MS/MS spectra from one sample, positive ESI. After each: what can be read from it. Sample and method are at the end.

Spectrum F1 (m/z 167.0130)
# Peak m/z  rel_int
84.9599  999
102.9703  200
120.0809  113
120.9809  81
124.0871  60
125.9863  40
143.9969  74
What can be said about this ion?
Likely calcium adduct ion: CaC5H7N2O2+. (p = 0.86). Retention time: 3.1 min.

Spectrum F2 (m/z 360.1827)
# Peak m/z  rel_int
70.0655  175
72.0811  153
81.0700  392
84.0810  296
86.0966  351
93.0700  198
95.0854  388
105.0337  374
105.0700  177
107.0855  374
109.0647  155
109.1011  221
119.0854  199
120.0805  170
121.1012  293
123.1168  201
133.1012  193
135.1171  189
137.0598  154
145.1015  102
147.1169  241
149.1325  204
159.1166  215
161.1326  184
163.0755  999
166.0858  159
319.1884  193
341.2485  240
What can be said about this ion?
Best ion formula, uncertain: C20H26NO5+. A better scan would help confirm this. (p = 0.83). Retention time: 3.5 min.
Peak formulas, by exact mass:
- 81.0700 C6H9+
- 93.0700 C7H9+
- 95.0854 C7H11+
- 105.0337 C7H5O+
- 105.0700 C8H9+
- 107.0855 C8H11+
- 109.0647 C7H9O+
- 109.1011 C8H13+
- 119.0854 C9H11+
- 121.1012 C9H13+
- 123.1168 C9H15+
- 133.1012 C10H13+
- 135.1171 C10H15+
- 137.0598 C8H9O2+
- 145.1015 C11H13+
- 147.1169 C11H15+
- 149.1325 C11H17+
- 159.1166 C12H15+
- 161.1326 C12H17+ (C8H9NO5 lost)
- 163.0755 C10H11O2+ (C10H15NO3 lost)
- 166.0858 C9H12NO2+ (C11H14O3 lost)

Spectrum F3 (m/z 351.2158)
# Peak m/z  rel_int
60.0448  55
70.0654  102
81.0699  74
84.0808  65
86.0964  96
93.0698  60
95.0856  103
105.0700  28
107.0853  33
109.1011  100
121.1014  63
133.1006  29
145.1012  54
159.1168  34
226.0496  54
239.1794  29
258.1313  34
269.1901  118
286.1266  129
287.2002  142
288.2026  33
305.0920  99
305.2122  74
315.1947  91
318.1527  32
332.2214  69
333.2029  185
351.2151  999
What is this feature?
Mass differences fit 2 H2O to 315.1947, CH2O2 + H2O to 287.2002. Small ions: 159.1168 C12H15+, 145.1012 C11H13+, 133.1006 C10H13+, 121.1014 C9H13+, 109.1011 C8H13+, 107.0853 C8H11+, 105.0700 C8H9+, 95.0856 C7H11+, 93.0698 C7H9+, 86.0964 C5H12N+, 84.0808 C5H10N+, 81.0699 C6H9+, 70.0654 C4H8N+, 60.0448 C2H6NO+. No formula scored well. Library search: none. Retention time: 3.6 min.

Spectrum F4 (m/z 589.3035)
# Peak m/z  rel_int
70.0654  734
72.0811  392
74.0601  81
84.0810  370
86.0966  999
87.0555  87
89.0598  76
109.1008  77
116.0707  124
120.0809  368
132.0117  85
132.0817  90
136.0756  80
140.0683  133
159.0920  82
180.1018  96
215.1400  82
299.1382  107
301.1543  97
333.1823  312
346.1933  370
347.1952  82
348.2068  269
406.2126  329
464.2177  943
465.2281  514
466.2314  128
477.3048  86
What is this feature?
Small ions: 159.0920 C10H11N2+, 132.0817 C9H10N+, 116.0707 C5H10NO2+, 109.1008 C8H13+, 89.0598 C4H9O2+, 87.0555 C3H7N2O+, 86.0966 C5H12N+, 84.0810 C5H10N+, 74.0601 C3H8NO+, 72.0811 C4H10N+, 70.0654 C4H8N+. No formula scored well. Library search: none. Retention time: 3.4 min.

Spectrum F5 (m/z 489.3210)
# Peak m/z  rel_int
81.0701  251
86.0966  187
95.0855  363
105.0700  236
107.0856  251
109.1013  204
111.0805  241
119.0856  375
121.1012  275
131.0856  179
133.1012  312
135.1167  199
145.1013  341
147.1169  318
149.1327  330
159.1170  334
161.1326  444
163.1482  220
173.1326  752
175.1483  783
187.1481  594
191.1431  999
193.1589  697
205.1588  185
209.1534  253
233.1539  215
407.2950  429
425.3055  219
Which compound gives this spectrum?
Mass differences fit CH2O2 + H2O to 425.3055. Small ions: 173.1326 C13H17+, 163.1482 C12H19+, 161.1326 C12H17+, 159.1170 C12H15+, 149.1327 C11H17+, 147.1169 C11H15+, 145.1013 C11H13+, 135.1167 C10H15+, 133.1012 C10H13+, 131.0856 C10H11+, 121.1012 C9H13+, 119.0856 C9H11+, 109.1013 C8H13+, 107.0856 C8H11+, 105.0700 C8H9+, 95.0855 C7H11+, 86.0966 C5H12N+, 81.0701 C6H9+. No formula scored well. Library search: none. Retention time: 4.1 min.

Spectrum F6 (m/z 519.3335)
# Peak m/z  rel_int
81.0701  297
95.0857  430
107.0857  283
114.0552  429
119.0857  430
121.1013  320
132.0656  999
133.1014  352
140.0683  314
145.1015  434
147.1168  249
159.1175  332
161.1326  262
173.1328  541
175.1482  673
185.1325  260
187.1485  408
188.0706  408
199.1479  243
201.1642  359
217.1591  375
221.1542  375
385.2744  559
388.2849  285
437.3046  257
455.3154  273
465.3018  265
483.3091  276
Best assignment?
Mass differences fit 3 H2O to 465.3018. Small ions: 173.1328 C13H17+, 161.1326 C12H17+, 159.1175 C12H15+, 147.1168 C11H15+, 145.1015 C11H13+, 133.1014 C10H13+, 132.0656 C5H10NO3+, 121.1013 C9H13+, 119.0857 C9H11+, 114.0552 C5H8NO2+, 107.0857 C8H11+, 95.0857 C7H11+, 81.0701 C6H9+. No formula scored well. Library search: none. Retention time: 3.9 min.

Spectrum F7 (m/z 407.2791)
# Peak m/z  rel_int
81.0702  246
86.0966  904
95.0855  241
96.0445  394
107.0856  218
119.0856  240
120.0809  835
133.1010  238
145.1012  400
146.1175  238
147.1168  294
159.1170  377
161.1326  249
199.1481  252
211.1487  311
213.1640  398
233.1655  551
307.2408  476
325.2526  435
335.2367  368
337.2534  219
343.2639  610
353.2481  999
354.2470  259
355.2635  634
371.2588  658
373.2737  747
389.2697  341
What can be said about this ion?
Mass differences fit H2O to 389.2697, 2 H2O to 371.2588, 3 H2O to 353.2481, CH2O2 + H2O to 343.2639. Small ions: 161.1326 C12H17+, 159.1170 C12H15+, 147.1168 C11H15+, 145.1012 C11H13+, 133.1010 C10H13+, 119.0856 C9H11+, 107.0856 C8H11+, 95.0855 C7H11+, 86.0966 C5H12N+, 81.0702 C6H9+. No formula scored well. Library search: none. Retention time: 3.4 min.

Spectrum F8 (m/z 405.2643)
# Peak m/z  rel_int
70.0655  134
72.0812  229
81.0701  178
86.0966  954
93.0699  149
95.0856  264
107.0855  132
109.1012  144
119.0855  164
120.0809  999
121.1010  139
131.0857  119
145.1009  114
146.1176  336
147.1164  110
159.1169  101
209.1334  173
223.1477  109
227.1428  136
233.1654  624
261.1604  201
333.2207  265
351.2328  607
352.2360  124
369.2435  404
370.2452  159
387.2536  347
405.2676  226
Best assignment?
Mass differences fit H2O to 387.2536, 2 H2O to 369.2435, 3 H2O to 351.2328. Small ions: 159.1169 C12H15+, 147.1164 C11H15+, 145.1009 C11H13+, 131.0857 C10H11+, 121.1010 C9H13+, 119.0855 C9H11+, 109.1012 C8H13+, 107.0855 C8H11+, 95.0856 C7H11+, 93.0699 C7H9+, 86.0966 C5H12N+, 81.0701 C6H9+, 72.0812 C4H10N+, 70.0655 C4H8N+. No formula scored well. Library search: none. Retention time: 3.5 min.

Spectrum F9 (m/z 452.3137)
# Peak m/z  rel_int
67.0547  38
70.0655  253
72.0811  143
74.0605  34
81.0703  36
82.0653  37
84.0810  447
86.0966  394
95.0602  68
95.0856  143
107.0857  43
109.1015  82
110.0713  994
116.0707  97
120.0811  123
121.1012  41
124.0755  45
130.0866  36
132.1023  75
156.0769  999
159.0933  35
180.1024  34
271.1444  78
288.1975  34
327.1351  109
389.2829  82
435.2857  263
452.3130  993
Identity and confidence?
Likely formula C24H41N3O5 ([M+H]+, ion C24H42N3O5+). (p = 0.77). Retention time: 3.3 min.
Peak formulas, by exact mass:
- 70.0655 C4H8N+
- 72.0811 C4H10N+
- 84.0810 C5H10N+
- 86.0966 C5H12N+
- 95.0602 C5H7N2+
- 95.0856 C7H11+
- 107.0857 C8H11+
- 109.1015 C8H13+
- 110.0713 C5H8N3+
- 116.0707 C5H10NO2+
- 121.1012 C9H13+
- 124.0755 C7H10NO+
- 132.1023 C6H14NO2+
- 156.0769 C6H10N3O2+
- 435.2857 C24H39N2O5+ (NH3 lost)
- 452.3130 C24H42N3O5+ precursor
Possible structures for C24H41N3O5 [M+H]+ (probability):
- O=C(O)CCCCCCCCCCCCCCCCC(=O)NC(Cc1cnc[nH]1)C(=O)O (in silico) 7%
- O=C(CCCCCCCC1OC1CCCCCCCCO)NC(Cc1cnc[nH]1)C(=O)O (in silico) 5%
- none of these 88%

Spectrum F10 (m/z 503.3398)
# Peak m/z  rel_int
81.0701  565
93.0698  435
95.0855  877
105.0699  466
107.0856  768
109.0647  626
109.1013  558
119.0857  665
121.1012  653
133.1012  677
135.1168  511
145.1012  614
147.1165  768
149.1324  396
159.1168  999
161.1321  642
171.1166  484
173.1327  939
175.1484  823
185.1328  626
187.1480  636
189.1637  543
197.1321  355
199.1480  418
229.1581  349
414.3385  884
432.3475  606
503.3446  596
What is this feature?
Small ions: 173.1327 C13H17+, 171.1166 C13H15+, 161.1321 C12H17+, 159.1168 C12H15+, 149.1324 C11H17+, 147.1165 C11H15+, 145.1012 C11H13+, 135.1168 C10H15+, 133.1012 C10H13+, 121.1012 C9H13+, 119.0857 C9H11+, 109.1013 C8H13+, 107.0856 C8H11+, 105.0699 C8H9+, 95.0855 C7H11+, 93.0698 C7H9+, 81.0701 C6H9+. Formula candidates: C29H48N2O3P+, score 0.09. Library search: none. Retention time: 4.1 min.

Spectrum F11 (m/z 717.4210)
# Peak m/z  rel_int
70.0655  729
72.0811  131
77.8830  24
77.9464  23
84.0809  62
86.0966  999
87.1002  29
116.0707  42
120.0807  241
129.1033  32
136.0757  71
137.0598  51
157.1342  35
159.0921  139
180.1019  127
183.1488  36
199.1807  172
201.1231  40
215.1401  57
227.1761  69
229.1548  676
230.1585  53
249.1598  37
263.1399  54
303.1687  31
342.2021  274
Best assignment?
Best ion formula, uncertain: C36H57N6O9+. (p = 0.80). Retention time: 3.3 min.
Peak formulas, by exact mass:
- 70.0655 C4H8N+
- 72.0811 C4H10N+
- 84.0809 C5H10N+
- 86.0966 C5H12N+
- 116.0707 C5H10NO2+
- 136.0757 C8H10NO+
- 137.0598 C8H9O2+
- 159.0921 C10H11N2+
- 180.1019 C10H14NO2+
- 199.1807 C11H23N2O+
- 215.1401 C10H19N2O3+
- 227.1761 C12H23N2O2+
- 229.1548 C11H21N2O3+
- 263.1399 C14H19N2O3+
- 342.2021 C16H28N3O5+

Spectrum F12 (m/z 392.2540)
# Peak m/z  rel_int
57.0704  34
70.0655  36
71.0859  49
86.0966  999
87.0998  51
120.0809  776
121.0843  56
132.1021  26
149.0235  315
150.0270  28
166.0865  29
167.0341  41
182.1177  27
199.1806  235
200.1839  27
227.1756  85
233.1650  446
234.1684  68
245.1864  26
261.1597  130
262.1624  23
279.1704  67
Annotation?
[M+H]+ of C21H33N3O4; a weak lead is Leu-Phe-Ile, CCC(C)C(NC(=O)C(Cc1ccccc1)NC(=O)C(N)CC(C)C)C(=O)O or something close to it. (p = 0.53). Retention time: 2.9 min.
Peak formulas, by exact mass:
- 71.0859 C5H11+
- 86.0966 C5H12N+
- 149.0235 C8H5O3+
- 167.0341 C8H7O4+
- 199.1806 C11H23N2O+ (C10H11NO3 lost)
- 227.1756 C12H23N2O2+ (C9H11NO2 lost)
- 233.1650 C14H21N2O+ (C7H13NO3 lost)
- 261.1597 C15H21N2O2+ (C6H13NO2 lost)
- 279.1704 C15H23N2O3+ (C6H11NO lost)
Possible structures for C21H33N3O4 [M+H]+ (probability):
- Ile-Phe-Ile, CCC(C)C(N)C(=O)NC(Cc1ccccc1)C(=O)NC(C(=O)O)C(C)CC 9%
- Leu-Phe-Ile, CCC(C)C(NC(=O)C(Cc1ccccc1)NC(=O)C(N)CC(C)C)C(=O)O 7%
- Leu-Phe-Leu, CC(C)CC(N)C(=O)NC(Cc1ccccc1)C(=O)NC(CC(C)C)C(=O)O 5%
- Ile-Phe-Leu, CCC(C)C(N)C(=O)NC(Cc1ccccc1)C(=O)NC(CC(C)C)C(=O)O 3%
- none of these 76%

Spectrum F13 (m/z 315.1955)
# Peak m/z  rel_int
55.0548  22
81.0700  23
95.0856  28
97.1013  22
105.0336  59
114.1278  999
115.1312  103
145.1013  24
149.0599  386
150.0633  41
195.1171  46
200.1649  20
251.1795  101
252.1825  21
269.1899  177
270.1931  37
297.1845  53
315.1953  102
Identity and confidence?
Composition C20H27O3+; not identified further. Some main peaks are unassigned, so the spectrum may be mixed. Retention time: 3.8 min.

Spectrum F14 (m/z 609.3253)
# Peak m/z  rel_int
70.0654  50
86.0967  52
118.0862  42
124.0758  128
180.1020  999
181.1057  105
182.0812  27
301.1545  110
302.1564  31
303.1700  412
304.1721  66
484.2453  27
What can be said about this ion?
Best ion formula, uncertain: C33H45N4O7+. (p = 0.52). Retention time: 3.6 min.
Peak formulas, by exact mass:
- 70.0654 C4H8N+
- 86.0967 C5H12N+
- 118.0862 C5H12NO2+
- 124.0758 C7H10NO+
- 180.1020 C10H14NO2+
- 301.1545 C17H21N2O3+
- 303.1700 C17H23N2O3+

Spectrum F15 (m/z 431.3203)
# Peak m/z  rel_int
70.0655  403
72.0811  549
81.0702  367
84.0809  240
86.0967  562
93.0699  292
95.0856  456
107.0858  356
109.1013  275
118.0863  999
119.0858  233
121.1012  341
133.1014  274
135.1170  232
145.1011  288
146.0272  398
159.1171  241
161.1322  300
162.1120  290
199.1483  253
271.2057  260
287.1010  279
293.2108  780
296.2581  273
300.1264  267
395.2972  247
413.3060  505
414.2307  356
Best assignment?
Small ions: 161.1322 C12H17+, 159.1171 C12H15+, 145.1011 C11H13+, 135.1170 C10H15+, 133.1014 C10H13+, 121.1012 C9H13+, 119.0858 C9H11+, 118.0863 C5H12NO2+, 109.1013 C8H13+, 107.0858 C8H11+, 95.0856 C7H11+, 93.0699 C7H9+, 86.0967 C5H12N+, 84.0809 C5H10N+, 81.0702 C6H9+, 72.0811 C4H10N+, 70.0655 C4H8N+. No formula scored well. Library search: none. Retention time: 3.6 min.

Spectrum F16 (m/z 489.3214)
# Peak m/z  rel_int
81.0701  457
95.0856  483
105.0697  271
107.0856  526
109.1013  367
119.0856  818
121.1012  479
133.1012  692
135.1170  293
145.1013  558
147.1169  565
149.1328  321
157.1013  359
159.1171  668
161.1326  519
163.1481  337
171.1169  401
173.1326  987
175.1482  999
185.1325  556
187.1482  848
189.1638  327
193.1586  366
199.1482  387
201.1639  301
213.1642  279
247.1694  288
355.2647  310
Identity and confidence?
Small ions: 173.1326 C13H17+, 171.1169 C13H15+, 163.1481 C12H19+, 161.1326 C12H17+, 159.1171 C12H15+, 157.1013 C12H13+, 149.1328 C11H17+, 147.1169 C11H15+, 145.1013 C11H13+, 135.1170 C10H15+, 133.1012 C10H13+, 121.1012 C9H13+, 119.0856 C9H11+, 109.1013 C8H13+, 107.0856 C8H11+, 105.0697 C8H9+, 95.0856 C7H11+, 81.0701 C6H9+. No formula scored well. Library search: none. Retention time: 3.8 min.

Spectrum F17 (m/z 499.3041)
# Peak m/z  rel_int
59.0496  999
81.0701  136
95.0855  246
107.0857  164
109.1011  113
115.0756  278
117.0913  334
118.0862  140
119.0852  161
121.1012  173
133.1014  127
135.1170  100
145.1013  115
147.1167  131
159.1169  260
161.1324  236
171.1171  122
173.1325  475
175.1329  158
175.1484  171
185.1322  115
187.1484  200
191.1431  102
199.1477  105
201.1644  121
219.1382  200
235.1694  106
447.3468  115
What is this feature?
Best ion formula, uncertain: C30H43O6+. A better scan would help confirm this. (p = 0.80). Retention time: 4.1 min.
Peak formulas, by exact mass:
- 59.0496 C3H7O+
- 81.0701 C6H9+
- 95.0855 C7H11+
- 107.0857 C8H11+
- 109.1011 C8H13+
- 115.0756 C6H11O2+
- 117.0913 C6H13O2+
- 119.0852 C9H11+
- 121.1012 C9H13+
- 133.1014 C10H13+
- 135.1170 C10H15+
- 145.1013 C11H13+
- 147.1167 C11H15+
- 159.1169 C12H15+
- 161.1324 C12H17+
- 171.1171 C13H15+
- 173.1325 C13H17+
- 175.1329 C9H19O3+
- 175.1484 C13H19+
- 185.1322 C14H17+
- 187.1484 C14H19+
- 191.1431 C13H19O+
- 199.1477 C15H19+
- 201.1644 C15H21+
- 219.1382 C14H19O2+
- 235.1694 C15H23O2+

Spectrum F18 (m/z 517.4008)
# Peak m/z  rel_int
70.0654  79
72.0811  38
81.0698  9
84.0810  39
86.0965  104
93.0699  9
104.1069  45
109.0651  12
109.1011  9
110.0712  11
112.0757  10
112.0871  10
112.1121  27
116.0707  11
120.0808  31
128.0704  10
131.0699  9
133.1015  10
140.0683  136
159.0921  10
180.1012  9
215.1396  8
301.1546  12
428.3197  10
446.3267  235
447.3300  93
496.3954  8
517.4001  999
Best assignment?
Small ions: 112.1121 C7H14N+, 109.0651 C7H9O+, 104.1069 C5H14NO+, 86.0965 C5H12N+, 84.0810 C5H10N+, 72.0811 C4H10N+, 70.0654 C4H8N+. No formula scored well. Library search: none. Retention time: 3.3 min.

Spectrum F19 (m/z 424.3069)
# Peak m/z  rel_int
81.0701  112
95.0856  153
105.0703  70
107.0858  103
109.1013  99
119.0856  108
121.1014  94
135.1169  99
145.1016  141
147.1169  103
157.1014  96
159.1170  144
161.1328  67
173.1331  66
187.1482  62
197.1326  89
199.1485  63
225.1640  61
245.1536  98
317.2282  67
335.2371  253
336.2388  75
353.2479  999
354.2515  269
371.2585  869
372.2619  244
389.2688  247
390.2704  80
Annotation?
Likely CC(CCC(=O)O)C1CCC2C3C(=O)C(O)C4CC(O)CCC4(C)C3CCC12C or a close isomer (C24H38O5, [M+NH4]+). (p = 0.73). Retention time: 4.2 min.
Peak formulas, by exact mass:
- 81.0701 C6H9+
- 95.0856 C7H11+
- 105.0703 C8H9+
- 107.0858 C8H11+
- 109.1013 C8H13+
- 119.0856 C9H11+
- 121.1014 C9H13+
- 135.1169 C10H15+
- 145.1016 C11H13+
- 147.1169 C11H15+
- 157.1014 C12H13+
- 159.1170 C12H15+
- 161.1328 C12H17+
- 173.1331 C13H17+
- 187.1482 C14H19+
- 197.1326 C15H17+
- 199.1485 C15H19+
- 225.1640 C17H21+ (C7H21NO5 lost)
- 335.2371 C24H31O+ (H11NO4 lost)
- 353.2479 C24H33O2+ (H9NO3 lost)
- 371.2585 C24H35O3+ (2 H2O + NH3 lost)
- 389.2688 C24H37O4+ (H2O + NH3 lost)
Possible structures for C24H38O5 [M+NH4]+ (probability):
- CC(CCC(=O)O)C1CCC2C3C(=O)C(O)C4CC(O)CCC4(C)C3CCC12C 14%
- none of these 86%

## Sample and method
Organism or sample type: Mus musculus
MS platform: Q Exactive
Preparation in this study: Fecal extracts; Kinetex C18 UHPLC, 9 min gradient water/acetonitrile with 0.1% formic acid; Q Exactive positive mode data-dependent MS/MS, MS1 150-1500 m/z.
Method: C18 UHPLC, Q Exactive, positive mode
Material: feces
Strain: C57BL/6N
Title: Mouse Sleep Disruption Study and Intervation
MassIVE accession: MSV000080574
